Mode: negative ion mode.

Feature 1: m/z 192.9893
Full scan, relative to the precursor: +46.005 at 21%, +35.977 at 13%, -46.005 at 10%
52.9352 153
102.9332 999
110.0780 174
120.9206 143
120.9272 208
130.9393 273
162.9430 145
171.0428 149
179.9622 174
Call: Likely inorganic or metal-containing ion. Confidence 0.65. RT = 7.8 min Collision energy 35.

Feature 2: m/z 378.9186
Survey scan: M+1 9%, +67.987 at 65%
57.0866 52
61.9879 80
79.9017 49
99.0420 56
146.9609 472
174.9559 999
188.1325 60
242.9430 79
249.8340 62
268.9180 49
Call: Likely inorganic or metal-containing ion. Confidence 0.80. RT = 7.8 min Collision energy 35.

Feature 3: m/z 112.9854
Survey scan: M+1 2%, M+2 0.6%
68.9955 999 CF3- (CO2 lost)
84.9903 24
112.9851 30 precursor
Call: Likely Trifluoroacetic acid, O=C(O)C(F)(F)F (C2HF3O2, [M-H]-). Confidence 0.81. RT = 7.9 min Collision energy 35.
Candidates for C2HF3O2 [M-H]-, with the chance of each: Trifluoroacetic acid, O=C(O)C(F)(F)F 81%; none of these 19%

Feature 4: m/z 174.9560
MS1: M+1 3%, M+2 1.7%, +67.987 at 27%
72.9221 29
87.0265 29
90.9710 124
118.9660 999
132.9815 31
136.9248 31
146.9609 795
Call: Reads as calcium adduct ion (CaC3H3O6-). Confidence 0.89. RT = 7.9 min Collision energy 35.

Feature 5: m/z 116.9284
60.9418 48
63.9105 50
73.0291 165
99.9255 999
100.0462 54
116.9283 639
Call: Likely inorganic or metal-containing ion. Confidence 0.65. RT = 7.9 min Collision energy 35.

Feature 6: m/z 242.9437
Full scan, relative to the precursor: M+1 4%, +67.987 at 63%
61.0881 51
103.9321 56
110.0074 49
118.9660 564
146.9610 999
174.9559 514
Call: Likely inorganic or metal-containing ion. Confidence 0.80. RT = 7.9 min Collision energy 35.

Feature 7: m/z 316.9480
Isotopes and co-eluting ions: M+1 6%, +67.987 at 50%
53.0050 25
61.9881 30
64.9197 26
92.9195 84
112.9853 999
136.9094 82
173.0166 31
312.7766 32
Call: Likely inorganic or metal-containing ion. Confidence 0.80. RT = 7.9 min Collision energy 35.

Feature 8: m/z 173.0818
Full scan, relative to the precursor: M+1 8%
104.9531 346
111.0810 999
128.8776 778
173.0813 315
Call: Best ion formula, uncertain: C8H13O4-. RT = 7.9 min Collision energy 35.

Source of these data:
Organism or sample type: Vibrio cholerae
Instrument: Thermo Fusion Orbitrap
Method: rp neg
Material: bacterial cells
Strain: N16961 background
Project: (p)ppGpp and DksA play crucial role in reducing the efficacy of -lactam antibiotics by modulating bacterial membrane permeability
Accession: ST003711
